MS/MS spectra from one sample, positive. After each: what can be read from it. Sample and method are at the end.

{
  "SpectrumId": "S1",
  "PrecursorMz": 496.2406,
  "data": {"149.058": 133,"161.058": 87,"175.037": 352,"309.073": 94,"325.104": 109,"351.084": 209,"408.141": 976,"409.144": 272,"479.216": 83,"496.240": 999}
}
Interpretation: C27H34N3O6+; most likely C27H33N3O6 as [M+H]+. No structure assigned. It comes off at 216 s.
Peak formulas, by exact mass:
  149.058 C9H9O2+
  175.037 C10H7O3+
  309.073 C18H13O5+
  325.104 C19H17O5+
  351.084 C20H15O6+
  408.141 C23H22NO6+
  479.216 C27H31N2O6+
  496.240 C27H34N3O6+ (precursor)
Candidates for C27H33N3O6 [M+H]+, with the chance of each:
  COc1ccc2cc1Oc1cc(cc(OC)c1O)C=CC(=O)NCCCCNCCCNC(=O)C=C2, p=0.07
  COc1cc2cc(OC)c1C=CC(=O)NCCCCNCCCNC(=O)C=Cc1ccc(O)c(c1)O2, p=0.04
  COc1cc2ccc1Oc1cc(cc(OC)c1O)C=CC(=O)NCCCCNCCCNC(=O)C=C2 (in silico), p=0.04
  something else, p=0.85

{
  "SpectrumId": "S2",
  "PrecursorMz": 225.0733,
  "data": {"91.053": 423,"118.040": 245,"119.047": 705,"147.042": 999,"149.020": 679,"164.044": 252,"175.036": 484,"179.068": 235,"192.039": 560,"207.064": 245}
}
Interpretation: Tentatively Sinapic acid, COc1cc(C=CC(=O)O)cc(OC)c1O (C11H12O5, [M+H]+). Likely class: Cinnamic acids and derivatives. It comes off at 223 s.
Peak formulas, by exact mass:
  91.053 C7H7+
  147.042 C9H7O2+
  175.036 C10H7O3+
  179.068 C10H11O3+
  207.064 C11H11O4+
Candidates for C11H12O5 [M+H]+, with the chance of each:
  Sinapic acid, COc1cc(C=CC(=O)O)cc(OC)c1O, p=0.56
  3-(3-hydroxy-4,5-dimethoxyphenyl)prop-2-enoic acid, COc1cc(C=CC(=O)O)cc(O)c1OC, p=0.08
  something else, p=0.36

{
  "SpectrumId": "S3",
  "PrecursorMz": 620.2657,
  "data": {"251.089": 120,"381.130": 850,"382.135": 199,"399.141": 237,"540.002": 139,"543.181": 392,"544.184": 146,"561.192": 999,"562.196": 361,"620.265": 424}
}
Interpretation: Mass differences fit C3H9N to 561.192. Candidate ion formulas, none certain: C31H42NO12+, score 0.15; C29H43NNaO12+, score 0.10. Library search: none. It comes off at 212 s.

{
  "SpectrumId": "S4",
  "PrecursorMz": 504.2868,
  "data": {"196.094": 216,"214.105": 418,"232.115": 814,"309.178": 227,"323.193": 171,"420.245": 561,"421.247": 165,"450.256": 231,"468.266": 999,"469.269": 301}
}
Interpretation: C23H42N3O9+; most likely C23H41N3O9 as [M+H]+. No structure assigned. A better scan would help confirm this. It comes off at 208 s.
Peak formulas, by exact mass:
  196.094 C10H14NO3+
  214.105 C10H16NO4+
  232.115 C10H18NO5+
  309.178 C16H25N2O4+
  323.193 C17H27N2O4+
  420.245 C22H34N3O5+
  450.256 C23H36N3O6+
  468.266 C23H38N3O7+

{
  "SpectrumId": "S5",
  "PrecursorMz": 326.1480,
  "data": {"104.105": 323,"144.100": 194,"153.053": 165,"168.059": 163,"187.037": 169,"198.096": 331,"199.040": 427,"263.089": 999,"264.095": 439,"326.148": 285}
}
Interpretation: By mass alone: 104.105 C5H14NO+. No confident formula. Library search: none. It comes off at 222 s.

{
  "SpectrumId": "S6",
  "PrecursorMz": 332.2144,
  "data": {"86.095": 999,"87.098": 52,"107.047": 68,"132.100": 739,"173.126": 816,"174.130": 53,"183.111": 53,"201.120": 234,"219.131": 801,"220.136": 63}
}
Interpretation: C15H30N3O5+; most likely C15H29N3O5 as [M+H]+. No structure assigned. A better scan would help confirm this. It comes off at 208 s.
Peak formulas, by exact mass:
  86.095 C5H12N+
  173.126 C8H17N2O2+
  183.111 C9H15N2O2+
  201.120 C9H17N2O3+
  219.131 C9H19N2O4+
Candidates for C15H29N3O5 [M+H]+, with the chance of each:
  Ser-Leu-Leu, CC(C)CC(NC(=O)C(CC(C)C)NC(=O)C(N)CO)C(=O)O, p=0.06
  Ser-Leu-Ile, CCC(C)C(NC(=O)C(CC(C)C)NC(=O)C(N)CO)C(=O)O, p=0.04
  Ser-Ile-Ile, CCC(C)C(NC(=O)C(NC(=O)C(N)CO)C(C)CC)C(=O)O, p=0.04
  Ser-Ile-Leu, CCC(C)C(NC(=O)C(N)CO)C(=O)NC(CC(C)C)C(=O)O, p=0.03
  something else, p=0.83

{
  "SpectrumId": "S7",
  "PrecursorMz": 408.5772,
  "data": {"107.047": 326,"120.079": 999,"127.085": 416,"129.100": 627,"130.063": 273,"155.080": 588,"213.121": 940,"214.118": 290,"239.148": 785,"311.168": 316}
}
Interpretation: No confident formula. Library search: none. It comes off at 223 s.

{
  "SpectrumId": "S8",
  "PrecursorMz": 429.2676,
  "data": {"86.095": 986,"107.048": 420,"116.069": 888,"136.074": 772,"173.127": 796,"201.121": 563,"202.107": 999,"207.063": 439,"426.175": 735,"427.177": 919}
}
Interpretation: C20H37N4O6+; most likely C20H36N4O6 as [M+H]+. No structure assigned. A better scan would help confirm this. It comes off at 224 s.
Peak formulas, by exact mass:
  86.095 C5H12N+
  107.048 C7H7O+
  116.069 C5H10NO2+
  173.127 C8H17N2O2+
  201.121 C9H17N2O3+
  202.107 C9H16NO4+
  207.063 C11H11O4+

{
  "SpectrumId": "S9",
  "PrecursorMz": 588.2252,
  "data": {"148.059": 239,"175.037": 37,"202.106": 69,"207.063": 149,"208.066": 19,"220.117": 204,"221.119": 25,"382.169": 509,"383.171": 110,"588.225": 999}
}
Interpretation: Best ion formula, uncertain: C27H34N5O10+. It comes off at 205 s.
Candidates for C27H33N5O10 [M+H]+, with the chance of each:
  COc1cc(C=CC(=O)OCC2OC(OCC(C)=CCNc3ncnc4nc[nH]c34)C(O)C(O)C2O)cc(OC)c1O (in silico), p=0.10
  something else, p=0.90

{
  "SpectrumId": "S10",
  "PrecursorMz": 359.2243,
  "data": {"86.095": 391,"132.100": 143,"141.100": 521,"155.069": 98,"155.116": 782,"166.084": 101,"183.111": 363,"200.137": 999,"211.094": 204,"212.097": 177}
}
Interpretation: Best ion formula, uncertain: C16H31N4O5+. A better scan would help confirm this. It comes off at 199 s.
Peak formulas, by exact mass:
  86.095 C5H12N+
  141.100 C7H13N2O+
  155.069 C8H11O3+
  155.116 C8H15N2O+
  183.111 C9H15N2O2+
  200.137 C9H18N3O2+
  211.094 C11H15O4+

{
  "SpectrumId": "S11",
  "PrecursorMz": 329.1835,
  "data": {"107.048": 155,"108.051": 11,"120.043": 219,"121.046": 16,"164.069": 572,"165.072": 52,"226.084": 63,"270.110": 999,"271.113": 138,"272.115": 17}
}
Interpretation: C19H25N2O3+; most likely C19H25N2O3 as [M]+. No structure assigned. Likely class: Benzene and substituted derivatives. It comes off at 228 s.
Peak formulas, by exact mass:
  107.048 C7H7O+
  120.043 C7H6NO+
  164.069 C9H10NO2+
  226.084 C14H12NO2+
  270.110 C16H16NO3+
Candidates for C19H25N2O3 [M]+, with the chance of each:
  C[N+](C)(C)CCOC(=O)c1ccc(NCc2ccccc2O)cc1 (in silico), p=0.21
  something else, p=0.79

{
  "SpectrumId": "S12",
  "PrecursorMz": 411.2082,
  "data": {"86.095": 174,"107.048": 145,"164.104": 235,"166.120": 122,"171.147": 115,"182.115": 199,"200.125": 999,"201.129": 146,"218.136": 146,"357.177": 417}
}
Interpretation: Mass differences fit 3 H2O to 357.177. By mass alone: 86.095 C5H12N+. No confident formula. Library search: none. It comes off at 197 s.

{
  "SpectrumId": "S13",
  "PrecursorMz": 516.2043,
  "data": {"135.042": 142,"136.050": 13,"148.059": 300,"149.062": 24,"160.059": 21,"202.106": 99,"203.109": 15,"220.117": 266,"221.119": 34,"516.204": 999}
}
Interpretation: Candidate ion formulas, none certain: C27H34NO7S+, score 0.13. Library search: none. It comes off at 205 s.

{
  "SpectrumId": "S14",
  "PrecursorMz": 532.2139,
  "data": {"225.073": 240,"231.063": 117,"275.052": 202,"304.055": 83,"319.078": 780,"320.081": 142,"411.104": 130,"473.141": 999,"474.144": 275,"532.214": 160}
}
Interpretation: C27H34NO10+; most likely C27H34NO10 as [M]+. No structure assigned. It comes off at 214 s.
Peak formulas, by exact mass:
  225.073 C11H13O5+
  231.063 C13H11O4+
  275.052 C14H11O6+
  319.078 C16H15O7+
  473.141 C24H25O10+
  532.214 C27H34NO10+ (precursor)
Candidates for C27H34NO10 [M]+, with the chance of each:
  COc1cc(C2c3c(cc(OC)c(O)c3OC)C=C(C(=O)O)C2C(=O)OCC[N+](C)(C)C)cc(OC)c1O (in silico), p=0.12
  something else, p=0.88

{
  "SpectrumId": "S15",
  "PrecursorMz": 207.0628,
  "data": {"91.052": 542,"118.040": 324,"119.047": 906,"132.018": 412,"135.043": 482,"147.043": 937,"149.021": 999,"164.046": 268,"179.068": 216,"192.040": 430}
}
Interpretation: Composition C11H11O4+; not identified further. Likely class: Cinnamic acids and derivatives. It comes off at 222 s.
Peak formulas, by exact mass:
  119.047 C8H7O+
  135.043 C8H7O2+
  147.043 C9H7O2+
  179.068 C10H11O3+

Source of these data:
Source given for the study: food metagenome
Instrument: maXis
Method: C18 RP-UHPLC, Bruker maXis Impact Q-TOF, positive mode LC-MS/MS
Material: food and beverage
Extract: ethanol
Data set: Global Foodomics dataset 3500
Keywords: food
Accession: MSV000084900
